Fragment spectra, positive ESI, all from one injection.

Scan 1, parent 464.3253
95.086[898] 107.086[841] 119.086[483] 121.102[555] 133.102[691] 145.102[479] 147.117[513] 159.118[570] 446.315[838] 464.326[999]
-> Best ion formula, uncertain: C31H43O3+. The selected precursor is its M+1 isotope peak. (p = 0.79). Observed at 16.1 min.

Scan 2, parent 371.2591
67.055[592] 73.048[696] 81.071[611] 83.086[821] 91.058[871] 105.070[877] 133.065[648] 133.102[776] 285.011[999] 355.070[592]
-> The ion is C24H35O3+. (p = 1.00). Observed at 14.9 min.
Assigned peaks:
133.102: C10H13+
133.065: C9H9O+
105.070: C8H9+
83.086: C6H11+
81.071: C6H9+
67.055: C5H7+

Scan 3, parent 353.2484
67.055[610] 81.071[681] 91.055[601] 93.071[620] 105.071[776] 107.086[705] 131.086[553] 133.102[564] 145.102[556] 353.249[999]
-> Best ion formula, uncertain: C24H33O2+. (p = 0.81). Observed at 14.9 min.
Assigned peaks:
353.249: C24H33O2+ (precursor)
145.102: C11H13+
133.102: C10H13+
131.086: C10H11+
107.086: C8H11+
105.071: C8H9+
93.071: C7H9+
91.055: C7H7+
81.071: C6H9+
67.055: C5H7+

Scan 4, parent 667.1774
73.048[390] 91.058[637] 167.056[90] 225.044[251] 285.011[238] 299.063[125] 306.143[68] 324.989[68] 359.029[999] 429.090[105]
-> Likely siloxane background ion. (p = 0.95). Observed at 17.0 min.

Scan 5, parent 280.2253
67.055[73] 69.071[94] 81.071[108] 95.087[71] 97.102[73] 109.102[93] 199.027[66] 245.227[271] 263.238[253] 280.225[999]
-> The ion is C15H31NNaO2+. This ion alone may not settle the call. Observed at 15.6 min.

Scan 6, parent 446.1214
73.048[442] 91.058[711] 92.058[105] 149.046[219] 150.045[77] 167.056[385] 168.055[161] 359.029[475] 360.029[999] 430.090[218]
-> Likely siloxane background ion. (p = 0.95). Observed at 18.0 min.

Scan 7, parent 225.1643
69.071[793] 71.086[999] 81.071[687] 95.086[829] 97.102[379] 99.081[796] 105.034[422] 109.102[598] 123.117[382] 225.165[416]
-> Small ions: 95.086 C7H11+, 81.071 C6H9+. Observed at 15.2 min.

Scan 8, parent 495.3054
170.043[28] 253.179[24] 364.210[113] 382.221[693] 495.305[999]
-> Ion C24H44N2NaO7+, likely [M+Na]+ of C24H44N2O7; structure open. This ion alone may not settle the call. (p = 0.90). Observed at 15.3 min.
Assigned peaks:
495.305: C24H44N2NaO7+ (precursor)
382.221: C18H33NNaO6+
364.210: C18H31NNaO5+
170.043: C5H9NNaO4+

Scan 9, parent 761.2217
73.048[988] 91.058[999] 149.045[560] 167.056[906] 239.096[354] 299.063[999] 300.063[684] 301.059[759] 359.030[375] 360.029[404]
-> Small ions: 149.045 C5H9O5+. Observed at 19.0 min.

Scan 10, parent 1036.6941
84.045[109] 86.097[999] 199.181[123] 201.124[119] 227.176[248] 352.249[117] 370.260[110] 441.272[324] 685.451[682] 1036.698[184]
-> Ion C53H94N7O13+, likely [M+H]+ of C53H93N7O13; structure open. Class: Peptidomimetics. (p = 0.98). Observed at 19.9 min.
Assigned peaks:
1036.698: C53H94N7O13+ (precursor)
370.260: C20H36NO5+
352.249: C20H34NO4+
227.176: C12H23N2O2+
201.124: C9H17N2O3+
199.181: C11H23N2O+
86.097: C5H12N+
84.045: C4H6NO+
Ranked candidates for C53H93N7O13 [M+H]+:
0.30 Surfactin C, CC(C)CCCCCCCCCC1CC(O)=NC(CCC(=O)O)C(O)=NC(CC(C)C)C(O)=NC(CC(C)C)C(O)=NC(C(C)C)C(O)=NC(CC(=O)O)C(O)=NC(CC(C)C)C(O)=NC(CC(C)C)C(=O)O1
0.10 CC(C)CCCCCCCCCCC1OC(=O)C(CC(C)C)NC(=O)C(CC(C)C)NC(=O)C(CC(=O)O)NC(=O)C(C(C)C)NC(=O)C(CC(C)C)NC(=O)C(CC(C)C)NC(=O)C(CCC(=O)O)NC1=O
0.08 CCCCCCCCCCCCC1CC(=O)NC(CCC(=O)O)C(=O)NC(CC(C)C)C(=O)NC(CC(C)C)C(=O)NC(C(C)C)C(=O)NC(CC(=O)O)C(=O)NC(CC(C)C)C(=O)NC(CC(C)C)C(=O)O1
0.04 CCC(C)CCCCCCCCC1CC(=O)NC(CCC(=O)O)C(=O)NC(CC(C)C)C(=O)NC(CC(C)C)C(=O)NC(C(C)C)C(=O)NC(CC(=O)O)C(=O)NC(CC(C)C)C(=O)NC(C(C)CC)C(=O)O1
0.04 CCC(C)CCCCCCCCC1CC(O)=NC(CCC(=O)O)C(O)=NC(CC(C)C)C(O)=NC(CC(C)C)C(O)=NC(C(C)C)C(O)=NC(CC(=O)O)C(O)=NC(CC(C)C)C(O)=NC(CC(C)C)C(=O)O1
0.44 other

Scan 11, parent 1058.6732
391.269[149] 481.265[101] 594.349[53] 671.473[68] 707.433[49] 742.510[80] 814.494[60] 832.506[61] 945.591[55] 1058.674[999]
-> Ion C53H93N7NaO13+, likely [M+Na]+ of C53H93N7O13; structure open. (p = 0.99). Observed at 21.0 min.
Assigned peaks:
1058.674: C53H93N7NaO13+ (precursor)
945.591: C47H82N6NaO12+
Ranked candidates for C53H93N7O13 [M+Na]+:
0.30 Surfactin C, CC(C)CCCCCCCCCC1CC(O)=NC(CCC(=O)O)C(O)=NC(CC(C)C)C(O)=NC(CC(C)C)C(O)=NC(C(C)C)C(O)=NC(CC(=O)O)C(O)=NC(CC(C)C)C(O)=NC(CC(C)C)C(=O)O1
0.10 CC(C)CCCCCCCCCCC1OC(=O)C(CC(C)C)NC(=O)C(CC(C)C)NC(=O)C(CC(=O)O)NC(=O)C(C(C)C)NC(=O)C(CC(C)C)NC(=O)C(CC(C)C)NC(=O)C(CCC(=O)O)NC1=O
0.10 CCCCCCCCCCCCC1CC(=O)NC(CCC(=O)O)C(=O)NC(CC(C)C)C(=O)NC(CC(C)C)C(=O)NC(C(C)C)C(=O)NC(CC(=O)O)C(=O)NC(CC(C)C)C(=O)NC(CC(C)C)C(=O)O1
0.06 CCC(C)CCCCCCCCC1CC(O)=NC(CCC(=O)O)C(O)=NC(CC(C)C)C(O)=NC(CC(C)C)C(O)=NC(C(C)C)C(O)=NC(CC(=O)O)C(O)=NC(CC(C)C)C(O)=NC(CC(C)C)C(=O)O1
0.06 CCC(C)CCCCCCCCC1CC(=O)NC(CCC(=O)O)C(=O)NC(CC(C)C)C(=O)NC(CC(C)C)C(=O)NC(C(C)C)C(=O)NC(CC(=O)O)C(=O)NC(CC(C)C)C(=O)NC(C(C)CC)C(=O)O1
0.38 other

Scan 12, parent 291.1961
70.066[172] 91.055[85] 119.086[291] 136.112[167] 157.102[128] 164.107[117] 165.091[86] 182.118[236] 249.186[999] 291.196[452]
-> Precursor loses C2H2O to 249.186. Small ions: 157.102 C12H13+, 119.086 C9H11+, 91.055 C7H7+. Observed at 14.4 min.

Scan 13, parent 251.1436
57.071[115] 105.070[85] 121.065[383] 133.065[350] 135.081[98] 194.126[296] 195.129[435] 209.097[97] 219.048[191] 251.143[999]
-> Precursor loses C3H6 to 209.097. Small ions: 121.065 C8H9O+, 105.070 C8H9+. Observed at 14.6 min.

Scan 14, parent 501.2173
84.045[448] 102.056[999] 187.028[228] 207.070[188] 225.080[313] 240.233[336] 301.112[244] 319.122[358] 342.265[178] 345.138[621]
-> Small ions: 102.056 C4H8NO2+, 84.045 C4H6NO+. Often a marker: 84.045 (glutamate or glutamine fragment); isomers are possible. Observed at 21.0 min.

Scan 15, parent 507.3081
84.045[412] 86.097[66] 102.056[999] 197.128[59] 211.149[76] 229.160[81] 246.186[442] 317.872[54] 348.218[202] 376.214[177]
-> Ion C27H43N2O7+, likely [M+H]+ of C27H42N2O7; structure open. (p = 0.70). Observed at 15.0 min.
Assigned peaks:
376.214: C21H30NO5+
348.218: C20H30NO4+
246.186: C16H24NO+
229.160: C16H21O+
211.149: C16H19+
102.056: C4H8NO2+
86.097: C5H12N+
84.045: C4H6NO+

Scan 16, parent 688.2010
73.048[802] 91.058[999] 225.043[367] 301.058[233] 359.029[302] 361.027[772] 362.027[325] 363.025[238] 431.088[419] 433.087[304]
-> No confident match or formula. Observed at 17.1 min.

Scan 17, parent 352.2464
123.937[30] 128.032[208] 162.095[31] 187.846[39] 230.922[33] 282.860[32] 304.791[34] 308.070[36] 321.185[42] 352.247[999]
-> The ion is C18H35NNaO4+. This ion alone may not settle the call. Observed at 16.3 min.

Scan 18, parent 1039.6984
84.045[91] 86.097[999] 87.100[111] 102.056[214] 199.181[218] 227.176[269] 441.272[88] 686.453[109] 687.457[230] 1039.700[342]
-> Small ions: 102.056 C4H8NO2+, 86.097 C5H12N+. Often a marker: 86.097 (leucine or isoleucine immonium); isomers are possible. Observed at 17.5 min.

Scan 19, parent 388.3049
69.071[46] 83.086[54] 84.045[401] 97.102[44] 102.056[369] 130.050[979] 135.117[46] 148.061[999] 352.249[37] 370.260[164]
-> Small ions: 148.061 C5H10NO4+, 130.050 C5H8NO3+, 102.056 C4H8NO2+, 84.045 C4H6NO+, 83.086 C6H11+. Often a marker: 84.045 (glutamate or glutamine fragment); isomers are possible. Observed at 15.5 min.

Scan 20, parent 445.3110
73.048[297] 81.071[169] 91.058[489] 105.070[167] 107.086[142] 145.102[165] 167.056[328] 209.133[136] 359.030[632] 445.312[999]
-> Small ions: 145.102 C11H13+, 107.086 C8H11+, 105.070 C8H9+, 81.071 C6H9+. Observed at 17.2 min.

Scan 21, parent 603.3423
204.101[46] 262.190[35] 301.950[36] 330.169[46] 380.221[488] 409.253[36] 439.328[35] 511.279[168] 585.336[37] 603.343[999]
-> Best ion formula, uncertain: C34H48N2NaO6+. (p = 0.63). Observed at 14.5 min.
Assigned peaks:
603.343: C34H48N2NaO6+ (precursor)
511.279: C27H40N2NaO6+ (C7H8 lost)
380.221: C22H31NNaO3+
330.169: C17H25NNaO4+
204.101: C10H15NNaO2+

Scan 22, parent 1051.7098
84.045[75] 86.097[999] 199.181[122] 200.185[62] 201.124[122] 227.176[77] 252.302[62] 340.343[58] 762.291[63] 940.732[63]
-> Likely Surfactin D, CC(C)CCCCCCCCCCC1CC(=O)NC(CCC(=O)O)C(=O)NC(CC(C)C)C(=O)NC(CC(C)C)C(=O)NC(C(C)C)C(=O)NC(CC(=O)O)C(=O)NC(CC(C)C)C(=O)NC(CC(C)C)C(=O)O1 or a close isomer (C54H95N7O13, [M+H]+). The selected precursor is its M+1 isotope peak. (p = 0.73). Observed at 21.1 min.

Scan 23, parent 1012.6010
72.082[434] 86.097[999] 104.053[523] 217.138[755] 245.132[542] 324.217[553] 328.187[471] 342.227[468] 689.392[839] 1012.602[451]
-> Small ions: 86.097 C5H12N+. Often a marker: 86.097 (leucine or isoleucine immonium); isomers are possible. Observed at 17.0 min.

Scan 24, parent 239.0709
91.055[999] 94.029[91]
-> Small ions: 91.055 C7H7+. Often a marker: 91.055 (benzyl or tropylium); isomers are possible. Ranked ion formulas (unconfirmed): C15H11O3+, score 0.64. Observed at 15.0 min.

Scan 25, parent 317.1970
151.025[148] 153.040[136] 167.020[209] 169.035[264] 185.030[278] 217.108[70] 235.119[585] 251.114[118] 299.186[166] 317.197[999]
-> Precursor loses H2O to 299.186. Observed at 15.7 min.

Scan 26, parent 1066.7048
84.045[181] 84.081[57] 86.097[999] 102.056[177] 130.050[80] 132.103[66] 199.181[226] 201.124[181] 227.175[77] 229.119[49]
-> Best ion formula, uncertain: C54H96N7O14+. (p = 0.59). Observed at 21.9 min.
Assigned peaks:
229.119: C10H17N2O4+
201.124: C9H17N2O3+
199.181: C11H23N2O+
132.103: C6H14NO2+
130.050: C5H8NO3+
102.056: C4H8NO2+
86.097: C5H12N+
84.081: C5H10N+
84.045: C4H6NO+

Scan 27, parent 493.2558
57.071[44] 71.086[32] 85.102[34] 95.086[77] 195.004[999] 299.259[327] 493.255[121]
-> Probably LPG 15:0, C21H43O9P, as [M+Na]+. (p = 0.89). Observed at 20.5 min.
Assigned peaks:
493.255: C21H43NaO9P+ (precursor)
299.259: C18H35O3+
195.004: C3H9NaO6P+
95.086: C7H11+
57.071: C4H9+

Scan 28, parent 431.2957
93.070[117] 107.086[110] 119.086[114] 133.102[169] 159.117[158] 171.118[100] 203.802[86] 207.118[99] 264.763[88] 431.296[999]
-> Best ion formula, uncertain: C30H39O2+. (p = 0.61). Observed at 15.4 min.
Assigned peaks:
431.296: C30H39O2+ (precursor)
207.118: C16H15+
171.118: C13H15+
159.117: C12H15+
133.102: C10H13+
119.086: C9H11+
107.086: C8H11+
93.070: C7H9+

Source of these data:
Organism or sample type: Bacillus amyloliquefaciens
Mass spectrometer: Q Exactive
Preparation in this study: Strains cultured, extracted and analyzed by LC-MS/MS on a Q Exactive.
This injection: strain: GZYCT-4
Study: Tiny Earth JGI strains Batch 1
Accession: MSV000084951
